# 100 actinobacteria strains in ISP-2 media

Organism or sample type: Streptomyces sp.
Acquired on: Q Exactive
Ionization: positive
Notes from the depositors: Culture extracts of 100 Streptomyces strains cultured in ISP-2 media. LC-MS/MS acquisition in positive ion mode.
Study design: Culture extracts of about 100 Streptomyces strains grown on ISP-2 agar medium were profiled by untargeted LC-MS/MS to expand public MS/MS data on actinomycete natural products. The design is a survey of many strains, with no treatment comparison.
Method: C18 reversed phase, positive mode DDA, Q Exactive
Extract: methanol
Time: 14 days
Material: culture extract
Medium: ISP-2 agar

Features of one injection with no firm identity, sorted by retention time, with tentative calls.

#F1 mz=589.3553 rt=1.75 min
100.039, 11% = C4H6NO2+ | 127.123, 7% = C7H15N2+ | 128.107, 37% = C7H14NO+ | 166.086, 19% = C9H12NO2+ | 168.102, 23% = C9H14NO2+ | 185.129, 38% = C9H17N2O2+ | 201.123, 51% = C9H17N2O3+ | 227.139, 100% = C11H19N2O3+ | 319.234, 11% = C14H31N4O4+ | 527.355, 18% = C25H47N6O6+ (CH2O3 lost)
ID: Tentative composition C26H49N6O9+.

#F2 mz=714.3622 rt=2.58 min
496.235, 5% | 514.246, 5% | 554.250, 2% = C25H37N7NaO4S+ (C8H16O3 lost) | 578.241, 3% = C25H36N7O7S+ (C8H17Na lost) | 596.249, 6% = C28H39N5NaO6S+ (C5H14N2O lost) | 614.261, 1% = C28H41N5NaO7S+ (C5H12N2 lost) | 679.323, 1% | 696.351, 15% = C33H51N7NaO6S+ (H2O lost) | 697.341, 5% | 714.362, 100% = precursor
ID: Tentative composition C33H53N7NaO7S+.

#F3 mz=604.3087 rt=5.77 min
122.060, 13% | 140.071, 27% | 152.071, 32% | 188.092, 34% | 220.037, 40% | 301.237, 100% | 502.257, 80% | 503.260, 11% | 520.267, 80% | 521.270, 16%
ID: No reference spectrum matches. Formula candidates: C27H46N3O12+ (96% of fragment height). Low-mass fragments fit 152.071 C8H10NO2+, 140.071 C7H10NO2+, 122.060 C7H8NO+.

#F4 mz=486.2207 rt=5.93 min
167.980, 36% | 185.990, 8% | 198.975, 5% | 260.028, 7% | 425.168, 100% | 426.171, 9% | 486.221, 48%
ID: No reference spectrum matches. Formula candidates: C23H33N3NaO7+ (86% of fragment height).

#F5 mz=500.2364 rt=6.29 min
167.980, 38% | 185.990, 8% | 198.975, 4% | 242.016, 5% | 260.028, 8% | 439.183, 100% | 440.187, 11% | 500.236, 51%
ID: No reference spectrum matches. Formula candidates: C24H35N3NaO7+ (83% of fragment height).

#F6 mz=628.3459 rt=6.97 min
140.071, 10% = C7H10NO2+ | 152.071, 10% = C8H10NO2+ | 188.092, 14% = C8H14NO4+ | 220.037, 14% = C7H11NO5P+ | 325.274, 100% = C20H37O3+ | 326.277, 11% | 526.293, 32% = C27H45NO7P+ (CH10O5 lost) | 544.303, 18% = C27H47NO8P+ (CH8O4 lost) | 555.095, 10% | 611.158, 13%
ID: C28H55NO12P+; most likely C28H54NO12P as [M+H]+. No structure assigned. Likely class: Glycerophospholipids.

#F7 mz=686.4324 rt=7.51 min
127.039, 9% = C6H7O3+ | 145.050, 22% = C6H9O4+ | 163.060, 39% = C6H11O5+ | 253.253, 20% = C17H33O+ | 327.289, 100% = C20H39O3+ | 328.293, 9% | 345.301, 5% = C20H41O4+
ID: Tentative composition C32H64NO14+.

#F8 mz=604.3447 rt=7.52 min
155.010, 16% = C3H8O5P+ | 327.289, 100% = C20H39O3+ | 328.293, 10% | 407.256, 4% = C20H40O6P+ (C6H15NO6 lost)
ID: Likely the lipid LPI 17:0 (C26H51O12P, [M+NH4]+).

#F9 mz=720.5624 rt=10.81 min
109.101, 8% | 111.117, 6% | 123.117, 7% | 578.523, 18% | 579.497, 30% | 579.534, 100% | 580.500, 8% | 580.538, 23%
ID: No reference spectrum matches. No confident formula. Low-mass fragments fit 123.117 C9H15+, 111.117 C8H15+, 109.101 C8H13+.
